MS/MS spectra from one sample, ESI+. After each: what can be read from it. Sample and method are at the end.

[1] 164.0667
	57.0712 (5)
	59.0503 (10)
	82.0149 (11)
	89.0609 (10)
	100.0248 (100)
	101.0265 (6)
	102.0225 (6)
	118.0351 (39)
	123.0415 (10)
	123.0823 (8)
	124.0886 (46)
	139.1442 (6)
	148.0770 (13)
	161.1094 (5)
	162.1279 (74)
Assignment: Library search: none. No formula scored well. RT 675 s.

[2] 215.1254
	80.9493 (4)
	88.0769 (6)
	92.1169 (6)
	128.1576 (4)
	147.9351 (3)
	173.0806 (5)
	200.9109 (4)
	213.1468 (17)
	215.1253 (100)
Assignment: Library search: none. No formula scored well. Precursor loses C3H6 to 173.0806. RT 682 s.

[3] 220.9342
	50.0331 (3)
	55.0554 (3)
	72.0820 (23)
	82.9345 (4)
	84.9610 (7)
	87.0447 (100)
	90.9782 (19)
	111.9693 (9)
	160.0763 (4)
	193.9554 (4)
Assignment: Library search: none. No formula scored well. RT 520 s.

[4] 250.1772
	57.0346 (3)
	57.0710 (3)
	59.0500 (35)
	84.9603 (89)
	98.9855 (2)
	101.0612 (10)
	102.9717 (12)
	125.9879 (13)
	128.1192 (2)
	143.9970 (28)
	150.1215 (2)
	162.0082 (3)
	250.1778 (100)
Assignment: Ion formula probably C13H25NNaO2+. This ion alone may not settle the call. RT 579 s.

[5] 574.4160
	54.0094 (5)
	57.0708 (37) <C4H9+>
	73.0320 (5)
	73.0662 (6) <C4H9O+>
	78.0939 (4)
	89.0604 (100) <C4H9O2+>
	102.9129 (5)
	133.0877 (33) <C6H13O3+>
	177.1139 (8) <C8H17O4+>
	187.1716 (7) <C11H23O2+>
	333.7402 (6)
	463.4915 (6)
	557.3937 (7) <C27H57O11+>
	574.4241 (8) <C27H60NO11+ precursor>
Assignment: Tentatively CCCCCCCOCCOCCOCCOCCOCCOCCOCCOCCOCCOCCO (C27H56O11, [M+NH4]+). Class: Organooxygen compounds. Estimated probability 0.63. RT 682 s.
Ranked candidates for C27H56O11 [M+NH4]+: CCCCCCCOCCOCCOCCOCCOCCOCCOCCOCCOCCOCCO 0.63; none of these 0.37

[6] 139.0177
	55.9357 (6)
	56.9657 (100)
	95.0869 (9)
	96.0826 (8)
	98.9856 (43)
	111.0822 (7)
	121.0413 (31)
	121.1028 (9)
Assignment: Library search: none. No formula scored well. RT 585 s.

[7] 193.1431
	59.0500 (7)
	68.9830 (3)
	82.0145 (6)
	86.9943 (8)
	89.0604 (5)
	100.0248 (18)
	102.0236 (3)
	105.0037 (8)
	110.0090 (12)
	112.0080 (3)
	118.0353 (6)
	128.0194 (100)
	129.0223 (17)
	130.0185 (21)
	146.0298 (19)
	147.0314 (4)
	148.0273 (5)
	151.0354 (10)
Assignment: Ion formula probably C12H18NO+. What was isolated is the M+1 isotope of that ion. RT 586 s.

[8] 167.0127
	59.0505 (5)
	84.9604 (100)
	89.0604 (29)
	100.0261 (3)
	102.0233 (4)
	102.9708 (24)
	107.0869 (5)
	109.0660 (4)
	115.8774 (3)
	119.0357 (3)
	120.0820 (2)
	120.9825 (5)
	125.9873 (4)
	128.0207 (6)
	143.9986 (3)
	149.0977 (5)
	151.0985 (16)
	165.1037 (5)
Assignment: Reads as inorganic or metal-containing ion. Estimated probability 0.80. RT 672 s.

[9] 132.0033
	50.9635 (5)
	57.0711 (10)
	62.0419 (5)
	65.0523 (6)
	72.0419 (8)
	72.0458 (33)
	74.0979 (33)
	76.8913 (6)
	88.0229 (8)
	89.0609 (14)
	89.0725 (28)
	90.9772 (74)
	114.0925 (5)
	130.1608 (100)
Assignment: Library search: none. No formula scored well. RT 663 s.

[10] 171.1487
	55.0551 (8) <C4H7+>
	72.0452 (56) <C3H6NO+>
	83.0862 (16) <C6H11+>
	84.0901 (2)
	88.9541 (5)
	89.0715 (65) <C3H9N2O+>
	125.0974 (2)
	128.0208 (2)
	148.0198 (2)
	148.9782 (1)
	153.0918 (2)
	171.1492 (100) <C9H19N2O+ precursor>
Assignment: Ion C9H19N2O+, likely [M+H]+ of C9H18N2O; structure open. Estimated probability 0.89. RT 593 s.
Ranked candidates for C9H18N2O [M+H]+: 3-Cyclohexyl-1,1-dimethylurea, CN(C)C(=O)NC1CCCCC1 0.28; none of these 0.72

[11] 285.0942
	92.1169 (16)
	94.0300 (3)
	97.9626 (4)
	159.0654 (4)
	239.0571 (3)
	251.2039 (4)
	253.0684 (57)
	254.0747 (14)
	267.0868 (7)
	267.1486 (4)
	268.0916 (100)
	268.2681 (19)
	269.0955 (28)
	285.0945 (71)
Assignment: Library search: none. Candidate ion formulas, none certain: C17H17O2S+ (score 0.51, explains 49%). The first would be C17H16O2S as [M+H]+. Assuming C17H17O2S+: peaks explained: 267.0868 C17H15OS+, 253.0684 C16H13OS+. Precursor loses CH4O to 253.0684. RT 683 s.

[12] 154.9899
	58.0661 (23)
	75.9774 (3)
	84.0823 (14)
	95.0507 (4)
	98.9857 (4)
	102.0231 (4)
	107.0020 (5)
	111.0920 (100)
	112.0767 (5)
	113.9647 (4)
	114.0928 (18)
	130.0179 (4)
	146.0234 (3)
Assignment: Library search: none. No formula scored well. RT 541 s.

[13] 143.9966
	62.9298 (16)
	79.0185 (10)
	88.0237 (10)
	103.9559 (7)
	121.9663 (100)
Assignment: Reads as inorganic or metal-containing ion. Estimated probability 0.80. RT 614 s.

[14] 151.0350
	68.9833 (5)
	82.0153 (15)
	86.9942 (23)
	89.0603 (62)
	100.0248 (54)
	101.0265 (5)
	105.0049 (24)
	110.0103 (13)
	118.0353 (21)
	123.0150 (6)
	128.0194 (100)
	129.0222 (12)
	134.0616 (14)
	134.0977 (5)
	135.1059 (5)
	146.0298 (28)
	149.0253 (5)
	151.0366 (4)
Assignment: Reads as magnesium adduct ion (MgC5H7N2O2+). Estimated probability 0.79. RT 632 s.

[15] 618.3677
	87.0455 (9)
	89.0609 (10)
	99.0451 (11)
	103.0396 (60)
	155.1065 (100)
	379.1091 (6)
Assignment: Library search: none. Candidate ion formulas, none certain: C27H56NO14+ (score 0.37, explains 100%). Small ions: 103.0396 C4H7O3+, 89.0609 C4H9O2+, 87.0455 C4H7O2+. RT 473 s.

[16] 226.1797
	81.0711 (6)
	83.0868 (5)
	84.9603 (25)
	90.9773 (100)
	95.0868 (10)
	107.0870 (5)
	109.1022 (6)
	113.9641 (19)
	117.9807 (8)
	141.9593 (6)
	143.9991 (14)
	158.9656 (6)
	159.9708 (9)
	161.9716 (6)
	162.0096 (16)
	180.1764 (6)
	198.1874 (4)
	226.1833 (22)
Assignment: Ion formula probably C13H24NO2+. This scan alone may not settle the call. Much of the strong signal is not assigned to this ion. RT 488 s.

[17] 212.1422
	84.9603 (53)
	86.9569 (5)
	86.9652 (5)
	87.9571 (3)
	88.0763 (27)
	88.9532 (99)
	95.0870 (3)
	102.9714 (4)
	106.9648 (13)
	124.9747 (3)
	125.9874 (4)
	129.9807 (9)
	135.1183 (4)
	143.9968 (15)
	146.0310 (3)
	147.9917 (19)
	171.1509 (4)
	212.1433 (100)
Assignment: Ion formula probably C13H19NNa+. This ion alone may not settle the call. Much of the strong signal is not assigned to this ion. RT 646 s.

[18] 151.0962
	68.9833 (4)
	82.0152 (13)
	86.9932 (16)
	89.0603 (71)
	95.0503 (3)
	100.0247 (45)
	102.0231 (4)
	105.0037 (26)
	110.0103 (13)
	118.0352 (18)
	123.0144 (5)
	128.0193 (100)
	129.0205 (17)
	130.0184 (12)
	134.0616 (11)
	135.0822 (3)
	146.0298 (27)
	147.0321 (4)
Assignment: Composition C6H15O4+; not identified further. This scan alone may not settle the call. RT 597 s.

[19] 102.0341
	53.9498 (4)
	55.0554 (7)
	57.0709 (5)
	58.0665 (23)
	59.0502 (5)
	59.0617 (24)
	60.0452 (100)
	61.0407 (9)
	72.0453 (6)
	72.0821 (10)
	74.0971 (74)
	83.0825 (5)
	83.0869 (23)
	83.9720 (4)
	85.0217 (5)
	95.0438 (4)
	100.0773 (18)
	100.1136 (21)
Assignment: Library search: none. No formula scored well. RT 559 s.

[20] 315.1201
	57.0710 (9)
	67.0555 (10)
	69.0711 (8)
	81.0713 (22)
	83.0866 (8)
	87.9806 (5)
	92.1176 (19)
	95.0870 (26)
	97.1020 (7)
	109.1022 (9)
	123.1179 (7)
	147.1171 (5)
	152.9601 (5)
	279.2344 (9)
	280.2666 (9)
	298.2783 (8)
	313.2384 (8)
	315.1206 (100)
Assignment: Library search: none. No formula scored well. Small ions: 123.1179 C9H15+, 109.1022 C8H13+, 97.1020 C7H13+, 95.0870 C7H11+, 83.0866 C6H11+, 81.0713 C6H9+, 69.0711 C5H9+, 67.0555 C5H7+, 57.0710 C4H9+. RT 682 s.

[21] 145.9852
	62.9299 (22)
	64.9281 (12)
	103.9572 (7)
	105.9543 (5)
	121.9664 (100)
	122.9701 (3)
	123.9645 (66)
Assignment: Reads as inorganic or metal-containing ion. Estimated probability 0.80. RT 507 s.

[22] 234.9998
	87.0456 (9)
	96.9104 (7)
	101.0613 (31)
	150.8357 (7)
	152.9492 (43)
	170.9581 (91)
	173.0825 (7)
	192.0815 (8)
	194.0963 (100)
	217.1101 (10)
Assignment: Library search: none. No formula scored well. Small ions: 87.0456 C4H7O2+. RT 589 s.

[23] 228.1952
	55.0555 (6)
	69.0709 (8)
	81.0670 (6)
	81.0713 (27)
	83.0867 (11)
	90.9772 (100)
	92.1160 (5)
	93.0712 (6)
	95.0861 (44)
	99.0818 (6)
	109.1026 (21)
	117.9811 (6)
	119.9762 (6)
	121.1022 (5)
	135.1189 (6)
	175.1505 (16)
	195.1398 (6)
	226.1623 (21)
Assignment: Composition C13H26NO2+; not identified further. Much of the strong signal is not assigned to this ion. RT 570 s.

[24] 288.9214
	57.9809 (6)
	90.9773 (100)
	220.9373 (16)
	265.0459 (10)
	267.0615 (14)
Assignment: Reads as inorganic or metal-containing ion. This scan alone may not settle the call. Estimated probability 0.78. RT 505 s.

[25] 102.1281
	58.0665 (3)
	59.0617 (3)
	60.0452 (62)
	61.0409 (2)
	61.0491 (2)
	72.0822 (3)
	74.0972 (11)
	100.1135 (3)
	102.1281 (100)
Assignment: Composition C6H16N+; not identified further. RT 683 s.

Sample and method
Species named by the depositors: Law enforcement seizures, Powder
Study design: Forty-two seized new psychoactive substance powders were dissolved in methanol and analysed by LC-HRMS to test spectrum-based screening against a crowd-sourced consensus fragment library. Each sample is a different compound, so there are no experimental groups to compare.
Extract: methanol
Material: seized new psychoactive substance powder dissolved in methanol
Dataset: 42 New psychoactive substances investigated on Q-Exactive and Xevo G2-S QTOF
